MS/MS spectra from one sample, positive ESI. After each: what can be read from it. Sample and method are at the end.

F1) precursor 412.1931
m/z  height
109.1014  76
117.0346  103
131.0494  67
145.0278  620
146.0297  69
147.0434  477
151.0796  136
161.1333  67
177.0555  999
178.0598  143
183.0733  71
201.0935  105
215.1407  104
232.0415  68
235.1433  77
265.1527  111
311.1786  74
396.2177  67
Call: Small ions: 109.1014 C8H13+. Formula: undetermined. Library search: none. Eluted at 4.4 min.

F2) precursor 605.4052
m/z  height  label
104.1062  79
109.0636  76  C7H9O+
120.0833  54
133.1067  130
151.0747  139  C9H11O2+
158.0111  68
165.0902  999  C10H13O2+
166.0986  62
167.0660  106
184.0678  77
199.0186  67
207.1138  79
229.1934  55  C17H25+
269.1933  53
341.2446  57  C23H33O2+
432.3870  51
487.3159  50  C33H43O3+ (loss of C2H14O5)
603.3287  51
Call: Ion formula probably C35H57O8+. Eluted at 7.4 min.

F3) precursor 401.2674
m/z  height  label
95.0840  134
110.0738  73
123.0811  94  C8H11O+
133.1011  93  C10H13+
135.1154  99  C10H15+
147.1146  95
151.0750  999  C9H11O2+
152.0788  163
161.1324  79  C12H17+
163.1165  61
175.1142  99
177.0873  182
189.0959  62
191.1044  260
192.1124  127  C12H16O2+•
203.1069  63  C13H15O2+ (loss of C12H22O2)
205.1205  132  C13H17O2+ (loss of C12H20O2)
293.2029  61
Call: C25H37O4+; most likely C25H36O4 as [M+H]+. No structure assigned. Eluted at 6.1 min.
Structure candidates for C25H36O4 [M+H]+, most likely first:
11'-carboxy-gamma-tocotrienol, CC(=CCCC1(C)CCc2cc(O)c(C)c(C)c2O1)CCC=C(C)CCC(=O)O (0.30)
CCOC(=O)C(=CCCC(C)=CCc1cc(OC)ccc1OC)CCC=C(C)C (0.07)
not listed (0.63)

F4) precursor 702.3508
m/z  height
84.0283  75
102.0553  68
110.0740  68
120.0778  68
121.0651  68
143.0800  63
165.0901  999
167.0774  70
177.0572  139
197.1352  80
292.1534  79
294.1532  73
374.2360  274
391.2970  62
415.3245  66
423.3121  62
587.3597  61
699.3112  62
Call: Small ions: 121.0651 C8H9O+, 102.0553 C4H8NO2+. Formula: undetermined. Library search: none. Eluted at 5.5 min.

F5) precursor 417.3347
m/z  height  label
95.0512  59
107.0836  69
133.0641  216  C9H9O+
137.0603  999  C8H9O2+
137.1373  70
138.0625  77
147.1151  113
150.0976  58
162.1356  74
177.0892  78  C11H13O2+
190.0930  62
214.1615  59
225.1228  60
235.0481  70
276.1309  71
278.0549  66
294.2769  64
383.3315  65
Call: Ion formula probably C27H45O3+. Eluted at 6.3 min.

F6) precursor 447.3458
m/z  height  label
105.0696  76  C8H9+
122.1004  62
131.0902  65
135.0801  81  C9H11O+
147.1150  61
151.0750  999  C9H11O2+
152.0754  81
165.0976  95
166.0817  63
168.0601  64
177.0896  96  C11H13O2+
179.1084  79
189.1123  85  C9H17O4+
191.1071  370  C12H15O2+
193.0792  85
205.1271  164
219.1334  66
412.3242  67
Call: C28H47O4+; most likely C28H46O4 as [M+H]+. No structure assigned. Eluted at 7.2 min.
Structure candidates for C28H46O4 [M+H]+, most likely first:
13'-Carboxy-gamma-tocopherol, Cc1c(O)cc2c(c1C)OC(C)(CCCC(C)CCCC(C)CCCC(C)C(=O)O)CC2 (0.22)
4-(3,4-dimethoxyphenyl)but-3-enyl hexadecanoate, CCCCCCCCCCCCCCCC(=O)OCCC=Cc1ccc(OC)c(OC)c1 (0.03)
not listed (0.75)

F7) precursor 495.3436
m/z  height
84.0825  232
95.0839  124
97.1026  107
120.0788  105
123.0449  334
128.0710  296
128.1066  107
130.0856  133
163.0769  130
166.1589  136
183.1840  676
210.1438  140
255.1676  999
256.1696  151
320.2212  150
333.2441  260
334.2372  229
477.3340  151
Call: Losses from the precursor: H2O to 477.3340. Small ions: 166.1589 C11H20N+, 128.0710 C6H10NO2+, 123.0449 C7H7O2+. Formula: undetermined. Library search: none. Eluted at 5.7 min.

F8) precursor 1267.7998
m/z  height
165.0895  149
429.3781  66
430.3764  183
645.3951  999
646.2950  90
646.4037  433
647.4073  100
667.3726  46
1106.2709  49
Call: Ion formula probably C70H116NaO18+. Much of the strong signal is not assigned to this ion. Eluted at 7.5 min.

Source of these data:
Sample origin: Mus musculus
Mass spectrometer: maXis
Method: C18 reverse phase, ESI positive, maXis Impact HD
Health: healthy
Material: feces
Background: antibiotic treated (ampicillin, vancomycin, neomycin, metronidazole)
Extract: methanol-water (7:3)
Treatment: gavage of Tyrosocholic acid
Study: Antibiotic Mice All Tissue
